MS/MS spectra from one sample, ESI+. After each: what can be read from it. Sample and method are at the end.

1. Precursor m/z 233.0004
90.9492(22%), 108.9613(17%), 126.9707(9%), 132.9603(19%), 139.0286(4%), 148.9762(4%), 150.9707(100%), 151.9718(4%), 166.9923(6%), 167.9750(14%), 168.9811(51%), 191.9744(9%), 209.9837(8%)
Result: Reads as inorganic or metal-containing ion. Estimated probability 0.80. Eluted at 0.3 min.

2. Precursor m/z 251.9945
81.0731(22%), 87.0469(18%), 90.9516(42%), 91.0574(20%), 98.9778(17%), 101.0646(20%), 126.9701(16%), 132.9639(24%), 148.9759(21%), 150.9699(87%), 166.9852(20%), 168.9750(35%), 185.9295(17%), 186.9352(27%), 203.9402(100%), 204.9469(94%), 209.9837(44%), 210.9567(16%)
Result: Precursor loses C2H2O to 209.9837. No confident formula. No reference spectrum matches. Eluted at 0.3 min.

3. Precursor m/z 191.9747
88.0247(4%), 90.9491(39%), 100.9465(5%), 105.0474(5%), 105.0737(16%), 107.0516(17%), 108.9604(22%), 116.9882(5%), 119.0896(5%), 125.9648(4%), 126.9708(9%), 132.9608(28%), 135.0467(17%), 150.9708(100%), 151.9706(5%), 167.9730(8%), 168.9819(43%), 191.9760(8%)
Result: Reads as inorganic or metal-containing ion. Estimated probability 0.80. Eluted at 0.3 min.

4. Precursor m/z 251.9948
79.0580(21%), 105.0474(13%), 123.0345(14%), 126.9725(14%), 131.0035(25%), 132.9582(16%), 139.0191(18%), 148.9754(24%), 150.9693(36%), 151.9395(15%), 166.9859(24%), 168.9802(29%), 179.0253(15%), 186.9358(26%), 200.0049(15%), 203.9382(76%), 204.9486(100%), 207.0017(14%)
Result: No confident formula. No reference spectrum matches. Eluted at 0.3 min.

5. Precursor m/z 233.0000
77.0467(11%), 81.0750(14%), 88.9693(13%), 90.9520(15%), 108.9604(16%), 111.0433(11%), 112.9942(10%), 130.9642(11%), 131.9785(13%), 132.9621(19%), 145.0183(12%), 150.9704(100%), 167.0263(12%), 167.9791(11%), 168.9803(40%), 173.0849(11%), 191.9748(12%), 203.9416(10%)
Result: Reads as inorganic or metal-containing ion. A better scan would help confirm this. Estimated probability 0.78. Eluted at 0.4 min.

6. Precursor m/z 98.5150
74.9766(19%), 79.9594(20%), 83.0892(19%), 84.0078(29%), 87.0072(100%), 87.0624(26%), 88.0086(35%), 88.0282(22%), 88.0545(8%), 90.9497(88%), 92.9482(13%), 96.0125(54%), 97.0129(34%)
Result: No confident formula. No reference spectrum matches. Eluted at 0.4 min.

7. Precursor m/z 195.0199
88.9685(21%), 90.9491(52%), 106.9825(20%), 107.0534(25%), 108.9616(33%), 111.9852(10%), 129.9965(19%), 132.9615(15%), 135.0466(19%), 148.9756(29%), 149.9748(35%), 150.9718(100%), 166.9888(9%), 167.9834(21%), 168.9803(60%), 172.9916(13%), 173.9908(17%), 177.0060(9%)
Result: Reads as inorganic or metal-containing ion. Estimated probability 0.80. Eluted at 0.4 min.

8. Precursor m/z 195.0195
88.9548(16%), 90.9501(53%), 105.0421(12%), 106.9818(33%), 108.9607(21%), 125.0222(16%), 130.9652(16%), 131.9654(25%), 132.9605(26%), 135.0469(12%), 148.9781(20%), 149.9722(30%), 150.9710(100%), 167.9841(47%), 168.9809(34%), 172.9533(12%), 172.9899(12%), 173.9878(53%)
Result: Reads as inorganic or metal-containing ion. A better scan would help confirm this. Estimated probability 0.78. Eluted at 0.4 min.

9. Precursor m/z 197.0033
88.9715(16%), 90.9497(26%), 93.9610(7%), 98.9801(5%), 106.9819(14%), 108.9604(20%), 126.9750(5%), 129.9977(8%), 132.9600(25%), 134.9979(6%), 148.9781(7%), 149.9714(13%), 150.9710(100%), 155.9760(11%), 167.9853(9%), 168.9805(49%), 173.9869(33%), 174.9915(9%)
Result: Reads as inorganic or metal-containing ion. Estimated probability 0.80. Eluted at 0.4 min.

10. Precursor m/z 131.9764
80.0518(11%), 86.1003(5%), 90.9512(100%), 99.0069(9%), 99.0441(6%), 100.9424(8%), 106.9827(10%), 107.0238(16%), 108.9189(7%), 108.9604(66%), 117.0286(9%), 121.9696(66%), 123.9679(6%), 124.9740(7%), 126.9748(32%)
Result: Reads as inorganic or metal-containing ion. A better scan would help confirm this. Estimated probability 0.78. Eluted at 0.4 min.

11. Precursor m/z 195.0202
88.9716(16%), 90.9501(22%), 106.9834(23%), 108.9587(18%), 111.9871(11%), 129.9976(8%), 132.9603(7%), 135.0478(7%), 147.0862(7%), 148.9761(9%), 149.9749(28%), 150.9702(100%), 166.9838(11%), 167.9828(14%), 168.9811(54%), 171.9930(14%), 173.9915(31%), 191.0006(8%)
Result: Reads as inorganic or metal-containing ion. Estimated probability 0.80. Eluted at 0.4 min.

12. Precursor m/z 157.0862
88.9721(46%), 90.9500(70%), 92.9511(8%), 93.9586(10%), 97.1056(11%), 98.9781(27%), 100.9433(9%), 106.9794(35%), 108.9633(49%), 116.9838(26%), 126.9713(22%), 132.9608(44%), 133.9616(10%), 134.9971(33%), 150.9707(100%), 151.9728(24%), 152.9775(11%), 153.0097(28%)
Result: No confident formula. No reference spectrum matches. Eluted at 0.4 min.

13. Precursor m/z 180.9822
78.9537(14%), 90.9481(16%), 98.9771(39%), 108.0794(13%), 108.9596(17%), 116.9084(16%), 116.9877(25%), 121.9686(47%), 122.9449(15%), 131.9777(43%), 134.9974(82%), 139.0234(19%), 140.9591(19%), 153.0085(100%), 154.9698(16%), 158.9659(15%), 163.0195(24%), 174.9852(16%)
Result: No confident formula. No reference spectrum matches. Eluted at 0.4 min.

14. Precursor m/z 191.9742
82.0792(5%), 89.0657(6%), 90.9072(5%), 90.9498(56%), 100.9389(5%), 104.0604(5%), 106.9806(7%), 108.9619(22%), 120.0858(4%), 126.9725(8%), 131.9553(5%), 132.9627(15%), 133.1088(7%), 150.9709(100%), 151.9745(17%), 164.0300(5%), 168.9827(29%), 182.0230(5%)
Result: Reads as inorganic or metal-containing ion. Estimated probability 0.80. Eluted at 0.4 min.

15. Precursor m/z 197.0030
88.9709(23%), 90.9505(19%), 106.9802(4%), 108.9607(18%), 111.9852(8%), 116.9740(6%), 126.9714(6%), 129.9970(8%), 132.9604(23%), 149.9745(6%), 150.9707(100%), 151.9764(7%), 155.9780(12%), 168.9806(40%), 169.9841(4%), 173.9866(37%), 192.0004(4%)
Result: Reads as inorganic or metal-containing ion. Estimated probability 0.80. Eluted at 0.4 min.

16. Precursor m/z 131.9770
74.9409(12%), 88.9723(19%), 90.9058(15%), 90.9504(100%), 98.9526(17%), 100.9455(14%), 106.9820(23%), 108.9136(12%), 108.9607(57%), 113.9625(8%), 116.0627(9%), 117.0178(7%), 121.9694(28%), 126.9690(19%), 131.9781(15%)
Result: Reads as inorganic or metal-containing ion. Estimated probability 0.80. Eluted at 0.5 min.

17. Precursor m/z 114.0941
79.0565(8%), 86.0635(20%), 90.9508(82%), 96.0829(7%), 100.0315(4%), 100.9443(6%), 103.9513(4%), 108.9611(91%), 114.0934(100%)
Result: Precursor loses C2H4 to 86.0635. No confident formula. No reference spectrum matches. Eluted at 0.5 min.

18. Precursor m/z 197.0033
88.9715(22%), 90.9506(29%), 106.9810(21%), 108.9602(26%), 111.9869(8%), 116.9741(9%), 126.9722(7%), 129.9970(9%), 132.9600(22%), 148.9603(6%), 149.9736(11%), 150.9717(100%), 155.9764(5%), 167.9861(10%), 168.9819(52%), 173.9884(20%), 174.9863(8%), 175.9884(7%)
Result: Reads as inorganic or metal-containing ion. Estimated probability 0.80. Eluted at 0.5 min.

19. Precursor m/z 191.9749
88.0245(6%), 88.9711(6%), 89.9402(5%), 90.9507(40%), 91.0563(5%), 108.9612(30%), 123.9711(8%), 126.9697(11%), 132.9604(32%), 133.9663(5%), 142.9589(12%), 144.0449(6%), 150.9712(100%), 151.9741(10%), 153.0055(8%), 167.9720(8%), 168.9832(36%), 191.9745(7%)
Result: Reads as inorganic or metal-containing ion. Estimated probability 0.80. Eluted at 0.5 min.

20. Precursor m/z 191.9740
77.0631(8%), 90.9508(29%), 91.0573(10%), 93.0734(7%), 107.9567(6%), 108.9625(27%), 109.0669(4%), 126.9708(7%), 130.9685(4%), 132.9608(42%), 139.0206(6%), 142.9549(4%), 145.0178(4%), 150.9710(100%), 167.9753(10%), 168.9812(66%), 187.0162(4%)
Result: Reads as inorganic or metal-containing ion. Estimated probability 0.80. Eluted at 0.5 min.

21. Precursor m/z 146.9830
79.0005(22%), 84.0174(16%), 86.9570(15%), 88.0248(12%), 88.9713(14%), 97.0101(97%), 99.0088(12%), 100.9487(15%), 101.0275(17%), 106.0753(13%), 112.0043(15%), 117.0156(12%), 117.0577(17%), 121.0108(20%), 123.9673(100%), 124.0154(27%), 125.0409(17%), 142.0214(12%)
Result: No confident formula. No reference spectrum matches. Eluted at 0.5 min.

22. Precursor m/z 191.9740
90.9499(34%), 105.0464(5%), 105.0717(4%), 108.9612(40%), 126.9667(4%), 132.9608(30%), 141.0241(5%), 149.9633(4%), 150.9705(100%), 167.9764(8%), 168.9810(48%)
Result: Reads as inorganic or metal-containing ion. Estimated probability 0.80. Eluted at 0.5 min.

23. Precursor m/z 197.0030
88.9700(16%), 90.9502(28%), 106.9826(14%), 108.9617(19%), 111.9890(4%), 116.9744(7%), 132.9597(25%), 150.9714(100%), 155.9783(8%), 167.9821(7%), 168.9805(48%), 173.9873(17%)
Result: Reads as inorganic or metal-containing ion. Estimated probability 0.80. Eluted at 0.5 min.

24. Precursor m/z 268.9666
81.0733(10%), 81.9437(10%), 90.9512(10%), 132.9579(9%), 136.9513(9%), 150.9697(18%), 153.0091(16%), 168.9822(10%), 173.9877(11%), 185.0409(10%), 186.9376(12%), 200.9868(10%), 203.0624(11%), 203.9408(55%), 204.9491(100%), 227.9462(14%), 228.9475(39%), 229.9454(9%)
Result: Precursor loses CH2O2 + H2O to 204.9491. Candidate ion formulas, none certain: C6H7Cl2N4O2S+ (score 0.18, explains 60%). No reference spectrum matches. Eluted at 0.6 min.

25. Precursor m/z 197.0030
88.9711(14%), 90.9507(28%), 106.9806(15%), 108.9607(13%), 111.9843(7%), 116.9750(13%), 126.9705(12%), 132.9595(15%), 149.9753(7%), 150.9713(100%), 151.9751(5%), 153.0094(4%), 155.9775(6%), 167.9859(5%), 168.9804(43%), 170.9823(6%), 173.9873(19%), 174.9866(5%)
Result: Reads as inorganic or metal-containing ion. Estimated probability 0.80. Eluted at 0.6 min.

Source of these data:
The study covers: Mus musculus, Leishmania major
Instrument: maXis
Project: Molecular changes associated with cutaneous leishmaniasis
